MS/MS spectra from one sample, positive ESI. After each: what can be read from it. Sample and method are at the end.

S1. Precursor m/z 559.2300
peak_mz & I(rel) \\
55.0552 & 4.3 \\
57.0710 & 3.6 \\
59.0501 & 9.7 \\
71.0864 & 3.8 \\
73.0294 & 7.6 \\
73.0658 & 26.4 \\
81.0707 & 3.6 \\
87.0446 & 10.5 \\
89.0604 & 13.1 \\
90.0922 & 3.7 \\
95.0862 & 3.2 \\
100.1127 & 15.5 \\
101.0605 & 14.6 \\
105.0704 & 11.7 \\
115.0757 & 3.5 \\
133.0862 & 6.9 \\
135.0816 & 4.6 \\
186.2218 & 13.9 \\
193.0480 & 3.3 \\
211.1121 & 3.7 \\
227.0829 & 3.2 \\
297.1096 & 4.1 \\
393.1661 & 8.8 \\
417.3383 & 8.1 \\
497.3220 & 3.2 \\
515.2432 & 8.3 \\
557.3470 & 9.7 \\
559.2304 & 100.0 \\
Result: Mass differences fit CO2 to 515.2432. Low-mass fragments fit 135.0816 C9H11O+, 115.0757 C6H11O2+, 105.0704 C8H9+, 101.0605 C5H9O2+, 100.1127 C6H14N+, 95.0862 C7H11+, 90.0922 C4H12NO+, 89.0604 C4H9O2+, 87.0446 C4H7O2+, 81.0707 C6H9+, 73.0658 C4H9O+, 73.0294 C3H5O2+, 71.0864 C5H11+, 59.0501 C3H7O+, 55.0552 C4H7+. Observed at 14.7 min.

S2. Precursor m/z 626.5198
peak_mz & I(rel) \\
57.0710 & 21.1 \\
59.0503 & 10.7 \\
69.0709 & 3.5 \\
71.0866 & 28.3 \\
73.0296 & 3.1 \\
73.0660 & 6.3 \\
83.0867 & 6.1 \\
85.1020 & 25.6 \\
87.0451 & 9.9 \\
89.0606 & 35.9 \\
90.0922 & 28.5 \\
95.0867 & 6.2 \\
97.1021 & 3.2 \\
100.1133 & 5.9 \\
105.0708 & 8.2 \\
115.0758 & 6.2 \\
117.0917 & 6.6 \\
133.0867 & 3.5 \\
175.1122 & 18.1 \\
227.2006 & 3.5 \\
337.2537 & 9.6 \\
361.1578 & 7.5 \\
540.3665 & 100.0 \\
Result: Low-mass fragments fit 117.0917 C6H13O2+, 115.0758 C6H11O2+, 105.0708 C8H9+, 90.0922 C4H12NO+, 89.0606 C4H9O2+, 87.0451 C4H7O2+, 85.1020 C6H13+. Observed at 14.7 min.

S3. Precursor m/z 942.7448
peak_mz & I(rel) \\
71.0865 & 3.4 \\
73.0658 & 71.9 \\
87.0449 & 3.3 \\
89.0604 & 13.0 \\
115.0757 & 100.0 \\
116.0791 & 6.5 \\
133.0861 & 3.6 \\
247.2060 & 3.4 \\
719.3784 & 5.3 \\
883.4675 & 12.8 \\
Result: Low-mass fragments fit 115.0757 C6H11O2+, 89.0604 C4H9O2+, 73.0658 C4H9O+. Observed at 14.7 min.

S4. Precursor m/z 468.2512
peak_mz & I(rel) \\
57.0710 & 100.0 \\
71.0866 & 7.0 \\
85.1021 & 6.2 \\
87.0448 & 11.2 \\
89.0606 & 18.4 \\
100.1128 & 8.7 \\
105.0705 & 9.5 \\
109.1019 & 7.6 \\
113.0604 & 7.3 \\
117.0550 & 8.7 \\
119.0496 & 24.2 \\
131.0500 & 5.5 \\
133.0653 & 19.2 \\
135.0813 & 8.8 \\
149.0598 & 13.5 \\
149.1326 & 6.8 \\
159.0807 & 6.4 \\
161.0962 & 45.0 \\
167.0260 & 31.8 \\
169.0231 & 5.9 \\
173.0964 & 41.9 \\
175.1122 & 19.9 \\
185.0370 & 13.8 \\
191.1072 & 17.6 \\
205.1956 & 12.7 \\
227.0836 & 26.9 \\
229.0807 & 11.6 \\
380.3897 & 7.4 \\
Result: [M+NH4]+ of C25H35ClO5; a weak lead is CC(C)(C)OCC(O)COc1ccc(C(C)(C)c2ccc(OCC(O)CCl)cc2)cc1 or something close to it. Class: Benzene and substituted derivatives. (p = 0.51). Observed at 14.7 min.
Peaks: 57.0710 C4H9+ | 71.0866 C5H11+ | 85.1021 C6H13+ | 87.0448 C4H7O2+ | 105.0705 C8H9+ | 109.1019 C8H13+ | 113.0604 C6H9O2+ | 117.0550 C5H9O3+ | 119.0496 C8H7O+ | 131.0500 C9H7O+ | 133.0653 C9H9O+ | 135.0813 C9H11O+ | 149.0598 C9H9O2+ | 149.1326 C11H17+ | 159.0807 C11H11O+ | 161.0962 C11H13O+ | 167.0260 C9H8ClO+ | 173.0964 C12H13O+ | 175.1122 C12H15O+ | 185.0370 C9H10ClO2+ | 191.1072 C12H15O2+ | 205.1956 C15H25+ | 227.0836 C12H16ClO2+
Possible structures for C25H35ClO5 [M+NH4]+ (probability): CCCCOCC(O)COc1ccc(C(C)(C)c2ccc(OCC(O)CCl)cc2)cc1: 0.12 | CC(C)(C)OCC(O)COc1ccc(C(C)(C)c2ccc(OCC(O)CCl)cc2)cc1: 0.04 | none of these: 0.84

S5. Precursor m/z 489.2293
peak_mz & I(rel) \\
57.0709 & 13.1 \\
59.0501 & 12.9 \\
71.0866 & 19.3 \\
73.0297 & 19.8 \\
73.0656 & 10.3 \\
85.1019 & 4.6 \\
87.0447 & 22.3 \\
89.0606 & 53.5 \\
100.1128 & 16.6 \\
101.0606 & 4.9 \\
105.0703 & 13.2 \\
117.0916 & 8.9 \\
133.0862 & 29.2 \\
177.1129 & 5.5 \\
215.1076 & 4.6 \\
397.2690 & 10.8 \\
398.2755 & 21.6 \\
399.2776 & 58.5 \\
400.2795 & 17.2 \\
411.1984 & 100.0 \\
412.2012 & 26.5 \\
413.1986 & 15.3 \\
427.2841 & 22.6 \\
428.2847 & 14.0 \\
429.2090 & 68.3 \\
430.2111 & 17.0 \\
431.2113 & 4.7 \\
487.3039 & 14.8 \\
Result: Mass differences fit C2H4O2 to 429.2090. Low-mass fragments fit 117.0916 C6H13O2+, 105.0703 C8H9+, 100.1128 C6H14N+, 89.0606 C4H9O2+, 87.0447 C4H7O2+, 73.0656 C4H9O+, 59.0501 C3H7O+. Observed at 14.8 min.

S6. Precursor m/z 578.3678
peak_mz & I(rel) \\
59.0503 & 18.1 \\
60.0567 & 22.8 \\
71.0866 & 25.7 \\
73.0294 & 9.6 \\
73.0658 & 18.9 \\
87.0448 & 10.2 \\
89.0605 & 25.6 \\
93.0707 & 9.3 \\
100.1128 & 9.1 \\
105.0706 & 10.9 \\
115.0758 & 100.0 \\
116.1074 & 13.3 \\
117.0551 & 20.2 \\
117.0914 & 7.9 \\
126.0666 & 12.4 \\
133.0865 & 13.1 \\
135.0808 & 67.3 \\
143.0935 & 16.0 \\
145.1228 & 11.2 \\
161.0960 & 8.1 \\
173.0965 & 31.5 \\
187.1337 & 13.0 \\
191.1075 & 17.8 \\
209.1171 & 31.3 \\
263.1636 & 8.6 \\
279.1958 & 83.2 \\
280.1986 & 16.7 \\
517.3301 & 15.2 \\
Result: Tentative composition C32H52NO8+. Another ion of the same compound would help confirm this. (p = 0.70). Observed at 14.9 min.
Peaks: 59.0503 C3H7O+ | 71.0866 C5H11+ | 73.0294 C3H5O2+ | 73.0658 C4H9O+ | 87.0448 C4H7O2+ | 93.0707 C7H9+ | 105.0706 C8H9+ | 115.0758 C6H11O2+ | 117.0551 C5H9O3+ | 117.0914 C6H13O2+ | 135.0808 C9H11O+ | 145.1228 C8H17O2+ | 161.0960 C11H13O+ | 173.0965 C12H13O+ | 187.1337 C10H19O3+ | 191.1075 C12H15O2+ | 209.1171 C12H17O3+ | 279.1958 C17H27O3+

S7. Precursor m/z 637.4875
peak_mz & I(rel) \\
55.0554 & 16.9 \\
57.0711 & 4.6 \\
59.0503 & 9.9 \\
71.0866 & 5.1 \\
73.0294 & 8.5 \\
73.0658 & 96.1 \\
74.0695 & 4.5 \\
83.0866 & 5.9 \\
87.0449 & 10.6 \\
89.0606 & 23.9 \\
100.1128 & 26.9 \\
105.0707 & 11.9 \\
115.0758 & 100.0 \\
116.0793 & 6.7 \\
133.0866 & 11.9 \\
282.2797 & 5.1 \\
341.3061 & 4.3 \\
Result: Tentative composition C34H69O10+. (p = 0.58). Observed at 14.9 min.
Peaks: 59.0503 C3H7O+ | 71.0866 C5H11+ | 73.0294 C3H5O2+ | 73.0658 C4H9O+ | 83.0866 C6H11+ | 87.0449 C4H7O2+ | 105.0707 C8H9+ | 115.0758 C6H11O2+ | 341.3061 C21H41O3+

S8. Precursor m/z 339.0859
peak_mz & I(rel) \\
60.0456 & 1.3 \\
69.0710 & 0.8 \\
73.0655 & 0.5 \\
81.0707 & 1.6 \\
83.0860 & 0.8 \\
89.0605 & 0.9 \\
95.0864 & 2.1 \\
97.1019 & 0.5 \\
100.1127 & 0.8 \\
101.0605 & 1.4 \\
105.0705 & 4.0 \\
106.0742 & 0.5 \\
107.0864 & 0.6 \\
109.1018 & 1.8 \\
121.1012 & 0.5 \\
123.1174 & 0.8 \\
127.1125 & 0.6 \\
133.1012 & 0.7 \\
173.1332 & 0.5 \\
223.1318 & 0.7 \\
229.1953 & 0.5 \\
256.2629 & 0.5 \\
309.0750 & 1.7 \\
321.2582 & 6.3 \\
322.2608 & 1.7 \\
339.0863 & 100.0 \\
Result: Low-mass fragments fit 133.1012 C10H13+, 127.1125 C8H15O+, 123.1174 C9H15+, 121.1012 C9H13+, 109.1018 C8H13+, 107.0864 C8H11+, 105.0705 C8H9+, 101.0605 C5H9O2+, 100.1127 C6H14N+, 97.1019 C7H13+, 95.0864 C7H11+, 89.0605 C4H9O2+, 83.0860 C6H11+, 81.0707 C6H9+, 73.0655 C4H9O+. Observed at 14.9 min.

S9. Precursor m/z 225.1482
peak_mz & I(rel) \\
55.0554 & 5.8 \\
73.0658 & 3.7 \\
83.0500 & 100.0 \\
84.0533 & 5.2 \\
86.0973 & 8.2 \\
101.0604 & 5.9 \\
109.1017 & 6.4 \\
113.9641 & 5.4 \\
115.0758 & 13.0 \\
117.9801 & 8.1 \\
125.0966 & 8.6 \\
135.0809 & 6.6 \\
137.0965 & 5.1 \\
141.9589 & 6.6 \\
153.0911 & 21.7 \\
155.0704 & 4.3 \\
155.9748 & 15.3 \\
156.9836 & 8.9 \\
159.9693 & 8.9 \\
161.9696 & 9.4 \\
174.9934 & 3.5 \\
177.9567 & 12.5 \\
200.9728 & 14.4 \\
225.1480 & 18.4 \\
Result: Tentative composition C13H21O3+. (p = 0.79). Observed at 15.0 min.
Peaks: 55.0554 C4H7+ | 83.0500 C5H7O+ | 101.0604 C5H9O2+ | 109.1017 C8H13+ | 115.0758 C6H11O2+ | 125.0966 C8H13O+ | 135.0809 C9H11O+ | 137.0965 C9H13O+ | 153.0911 C9H13O2+ | 155.0704 C8H11O3+ | 225.1480 C13H21O3+ precursor

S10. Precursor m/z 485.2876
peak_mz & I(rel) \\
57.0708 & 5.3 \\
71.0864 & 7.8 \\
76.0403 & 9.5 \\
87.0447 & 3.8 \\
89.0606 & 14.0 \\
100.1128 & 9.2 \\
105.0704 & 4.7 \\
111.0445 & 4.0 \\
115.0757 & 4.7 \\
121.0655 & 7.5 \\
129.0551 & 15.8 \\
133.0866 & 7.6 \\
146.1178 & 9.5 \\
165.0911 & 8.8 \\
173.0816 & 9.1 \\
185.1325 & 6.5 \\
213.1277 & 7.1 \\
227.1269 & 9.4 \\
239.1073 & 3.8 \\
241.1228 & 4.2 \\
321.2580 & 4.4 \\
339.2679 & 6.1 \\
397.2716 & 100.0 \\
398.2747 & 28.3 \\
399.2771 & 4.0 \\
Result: Tentative composition C27H42NaO6+. Another ion of the same compound would help confirm this. (p = 0.54). Observed at 15.0 min.
Peaks: 57.0708 C4H9+ | 71.0864 C5H11+ | 105.0704 C8H9+ | 111.0445 C6H7O2+ | 115.0757 C6H11O2+ | 121.0655 C8H9O+ | 129.0551 C6H9O3+ | 165.0911 C10H13O2+ | 173.0816 C8H13O4+ | 185.1325 C14H17+ | 213.1277 C15H17O+ | 227.1269 C10H20NaO4+ | 241.1228 C16H17O2+ | 321.2580 C24H33+ | 397.2716 C24H38NaO3+

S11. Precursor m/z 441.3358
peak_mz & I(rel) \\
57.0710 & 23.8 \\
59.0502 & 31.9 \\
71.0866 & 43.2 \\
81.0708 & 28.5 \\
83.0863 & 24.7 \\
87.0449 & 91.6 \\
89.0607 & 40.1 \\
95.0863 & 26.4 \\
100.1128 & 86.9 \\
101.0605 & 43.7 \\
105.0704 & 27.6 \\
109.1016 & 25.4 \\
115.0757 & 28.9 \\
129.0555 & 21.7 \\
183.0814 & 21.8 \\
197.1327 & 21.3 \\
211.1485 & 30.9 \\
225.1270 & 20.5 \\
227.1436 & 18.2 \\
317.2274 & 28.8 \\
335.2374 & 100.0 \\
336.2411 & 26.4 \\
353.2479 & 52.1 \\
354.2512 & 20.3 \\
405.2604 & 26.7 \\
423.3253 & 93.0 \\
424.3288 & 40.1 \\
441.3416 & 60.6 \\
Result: Mass differences fit H2O to 423.3253. Low-mass fragments fit 129.0555 C6H9O3+, 115.0757 C6H11O2+, 109.1016 C8H13+, 105.0704 C8H9+, 101.0605 C5H9O2+, 100.1128 C6H14N+, 95.0863 C7H11+, 89.0607 C4H9O2+, 87.0449 C4H7O2+, 83.0863 C6H11+, 81.0708 C6H9+. Observed at 15.1 min.

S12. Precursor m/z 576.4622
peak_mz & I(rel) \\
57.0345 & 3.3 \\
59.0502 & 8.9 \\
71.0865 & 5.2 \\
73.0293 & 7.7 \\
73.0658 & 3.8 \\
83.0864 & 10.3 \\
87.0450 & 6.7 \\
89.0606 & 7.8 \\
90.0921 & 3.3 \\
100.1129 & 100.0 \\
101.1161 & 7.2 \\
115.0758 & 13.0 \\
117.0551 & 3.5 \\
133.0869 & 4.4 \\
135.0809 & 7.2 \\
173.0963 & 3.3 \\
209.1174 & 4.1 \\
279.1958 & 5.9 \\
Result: Tentative composition C35H62NO5+. (p = 0.74). Observed at 15.1 min.
Peaks: 59.0502 C3H7O+ | 71.0865 C5H11+ | 73.0293 C3H5O2+ | 83.0864 C6H11+ | 87.0450 C4H7O2+ | 100.1129 C6H14N+ | 115.0758 C6H11O2+ | 135.0809 C9H11O+ | 209.1174 C12H17O3+ | 279.1958 C17H27O3+

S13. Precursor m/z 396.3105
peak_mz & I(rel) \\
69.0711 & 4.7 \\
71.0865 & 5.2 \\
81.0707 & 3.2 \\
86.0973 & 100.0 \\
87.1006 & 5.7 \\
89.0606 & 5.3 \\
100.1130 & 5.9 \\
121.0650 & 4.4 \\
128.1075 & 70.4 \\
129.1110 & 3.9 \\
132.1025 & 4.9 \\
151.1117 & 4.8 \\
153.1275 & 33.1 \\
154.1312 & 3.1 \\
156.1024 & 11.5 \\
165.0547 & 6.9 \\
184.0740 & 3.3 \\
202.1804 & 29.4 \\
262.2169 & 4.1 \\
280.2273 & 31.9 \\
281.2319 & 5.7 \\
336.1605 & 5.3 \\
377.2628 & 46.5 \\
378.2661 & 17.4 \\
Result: Tentative composition C23H42NO4+. Class: Carboxylic acids and derivatives. (p = 0.62). Observed at 15.1 min.
Peaks: 69.0711 C5H9+ | 71.0865 C5H11+ | 86.0973 C5H12N+ | 100.1130 C6H14N+ | 121.0650 C8H9O+ | 128.1075 C7H14NO+ | 132.1025 C6H14NO2+ | 151.1117 C10H15O+ | 153.1275 C10H17O+ | 156.1024 C8H14NO2+ | 165.0547 C9H9O3+ | 202.1804 C11H24NO2+ | 262.2169 C17H28NO+ | 280.2273 C17H30NO2+

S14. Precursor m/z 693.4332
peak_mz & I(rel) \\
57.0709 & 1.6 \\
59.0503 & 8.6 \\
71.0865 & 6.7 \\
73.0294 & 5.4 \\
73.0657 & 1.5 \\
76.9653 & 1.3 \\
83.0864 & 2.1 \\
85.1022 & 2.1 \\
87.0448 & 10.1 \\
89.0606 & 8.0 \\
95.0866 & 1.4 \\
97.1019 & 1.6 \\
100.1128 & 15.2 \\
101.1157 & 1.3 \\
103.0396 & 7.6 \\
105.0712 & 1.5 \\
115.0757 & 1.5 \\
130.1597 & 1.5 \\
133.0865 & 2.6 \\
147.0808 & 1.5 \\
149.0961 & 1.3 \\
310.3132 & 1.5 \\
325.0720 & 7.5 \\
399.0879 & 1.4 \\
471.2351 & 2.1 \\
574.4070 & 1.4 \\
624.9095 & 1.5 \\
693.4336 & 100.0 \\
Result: Low-mass fragments fit 133.0865 C6H13O3+, 130.1597 C8H20N+, 115.0757 C6H11O2+, 103.0396 C4H7O3+, 100.1128 C6H14N+, 97.1019 C7H13+, 95.0866 C7H11+, 89.0606 C4H9O2+, 87.0448 C4H7O2+, 85.1022 C6H13+, 83.0864 C6H11+, 73.0657 C4H9O+, 73.0294 C3H5O2+, 71.0865 C5H11+, 57.0709 C4H9+. Observed at 15.2 min.

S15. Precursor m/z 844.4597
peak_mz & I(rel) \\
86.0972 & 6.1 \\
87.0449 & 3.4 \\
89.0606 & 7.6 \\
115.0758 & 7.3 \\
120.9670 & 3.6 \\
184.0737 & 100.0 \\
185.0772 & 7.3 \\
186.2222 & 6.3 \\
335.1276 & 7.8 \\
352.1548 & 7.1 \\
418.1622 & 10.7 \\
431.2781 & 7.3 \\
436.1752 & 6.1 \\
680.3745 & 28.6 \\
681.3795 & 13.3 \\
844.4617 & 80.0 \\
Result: Low-mass fragments fit 115.0758 C6H11O2+, 89.0606 C4H9O2+, 86.0972 C5H12N+. Observed at 15.3 min.

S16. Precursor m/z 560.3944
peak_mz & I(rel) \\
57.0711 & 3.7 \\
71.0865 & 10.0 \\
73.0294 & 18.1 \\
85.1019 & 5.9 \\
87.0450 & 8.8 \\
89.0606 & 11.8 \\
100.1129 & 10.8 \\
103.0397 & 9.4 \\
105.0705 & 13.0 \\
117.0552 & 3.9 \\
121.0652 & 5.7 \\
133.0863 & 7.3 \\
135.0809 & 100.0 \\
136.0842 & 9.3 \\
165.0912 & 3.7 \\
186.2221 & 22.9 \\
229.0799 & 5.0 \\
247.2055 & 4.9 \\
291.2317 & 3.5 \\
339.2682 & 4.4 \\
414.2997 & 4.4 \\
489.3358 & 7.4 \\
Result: Formula candidates: C33H54NO6+ (89% of fragment height). Under C33H54NO6+: assigned ions: 489.3358 C33H45O3+, 414.2997 C26H40NO3+, 339.2682 C24H35O+, 247.2055 C17H27O+, 186.2221 C12H28N+, 135.0809 C9H11O+, 121.0652 C8H9O+, 105.0705 C8H9+, 103.0397 C4H7O3+, 87.0450 C4H7O2+, 85.1019 C6H13+, 73.0294 C3H5O2+, 71.0865 C5H11+. Observed at 15.3 min.

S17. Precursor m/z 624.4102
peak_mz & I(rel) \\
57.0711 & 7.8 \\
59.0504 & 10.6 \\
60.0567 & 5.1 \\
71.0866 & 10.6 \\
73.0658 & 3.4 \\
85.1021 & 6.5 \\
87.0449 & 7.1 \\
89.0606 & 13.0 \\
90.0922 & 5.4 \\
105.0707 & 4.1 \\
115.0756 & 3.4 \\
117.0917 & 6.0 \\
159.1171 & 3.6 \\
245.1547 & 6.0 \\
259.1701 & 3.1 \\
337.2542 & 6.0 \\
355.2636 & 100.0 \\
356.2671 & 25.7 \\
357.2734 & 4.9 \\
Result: Low-mass fragments fit 117.0917 C6H13O2+, 90.0922 C4H12NO+, 89.0606 C4H9O2+, 87.0449 C4H7O2+, 85.1021 C6H13+. Observed at 15.3 min.

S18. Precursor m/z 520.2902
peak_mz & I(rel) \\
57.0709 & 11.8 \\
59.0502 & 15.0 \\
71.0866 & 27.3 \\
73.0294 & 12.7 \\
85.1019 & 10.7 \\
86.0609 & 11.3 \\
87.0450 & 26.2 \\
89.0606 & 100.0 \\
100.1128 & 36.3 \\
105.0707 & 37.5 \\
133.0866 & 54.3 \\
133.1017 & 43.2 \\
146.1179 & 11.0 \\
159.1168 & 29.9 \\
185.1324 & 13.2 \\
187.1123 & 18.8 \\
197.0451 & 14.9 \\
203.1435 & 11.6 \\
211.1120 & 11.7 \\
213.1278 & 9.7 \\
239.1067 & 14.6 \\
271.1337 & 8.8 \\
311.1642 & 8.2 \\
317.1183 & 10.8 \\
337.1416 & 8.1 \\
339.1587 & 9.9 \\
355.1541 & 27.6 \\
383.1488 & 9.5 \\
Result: Formula candidates: C28H42NO8+ (85% of fragment height). Under C28H42NO8+: assigned ions: 311.1642 C20H23O3+, 271.1337 C17H19O3+, 239.1067 C16H15O2+, 213.1278 C15H17O+, 211.1120 C15H15O+, 203.1435 C14H19O+, 197.0451 C9H9O5+, 187.1123 C13H15O+, 185.1324 C14H17+, 159.1168 C12H15+, 133.1017 C10H13+, 105.0707 C8H9+, 87.0450 C4H7O2+, 85.1019 C6H13+, 73.0294 C3H5O2+, 71.0866 C5H11+, 59.0502 C3H7O+, 57.0709 C4H9+. Observed at 15.3 min.

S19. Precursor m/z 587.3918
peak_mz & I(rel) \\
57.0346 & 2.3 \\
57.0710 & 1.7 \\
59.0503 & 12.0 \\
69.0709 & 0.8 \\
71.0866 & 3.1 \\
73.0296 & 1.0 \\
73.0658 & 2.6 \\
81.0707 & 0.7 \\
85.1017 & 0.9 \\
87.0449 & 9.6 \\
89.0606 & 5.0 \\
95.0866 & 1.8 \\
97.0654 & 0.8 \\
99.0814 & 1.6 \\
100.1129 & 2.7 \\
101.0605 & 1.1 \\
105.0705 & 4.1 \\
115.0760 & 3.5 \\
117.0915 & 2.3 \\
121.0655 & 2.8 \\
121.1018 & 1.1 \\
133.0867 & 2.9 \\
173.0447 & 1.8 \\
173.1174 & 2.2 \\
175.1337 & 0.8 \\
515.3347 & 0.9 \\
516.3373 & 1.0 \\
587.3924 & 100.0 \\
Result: Low-mass fragments fit 133.0867 C6H13O3+, 121.1018 C9H13+, 121.0655 C8H9O+, 117.0915 C6H13O2+, 115.0760 C6H11O2+, 105.0705 C8H9+, 101.0605 C5H9O2+, 100.1129 C6H14N+, 99.0814 C6H11O+, 97.0654 C6H9O+, 95.0866 C7H11+, 89.0606 C4H9O2+, 87.0449 C4H7O2+, 85.1017 C6H13+, 81.0707 C6H9+, 73.0658 C4H9O+. Observed at 15.3 min.

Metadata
Organism or sample type: Fusarium fujikuroi
MS platform: Q Exactive
Sample: material: culture extract; medium: low-nitrogen ICI medium (6 mM NH4NO3); treatment: unconditioned medium control
Title: Fusarium
MassIVE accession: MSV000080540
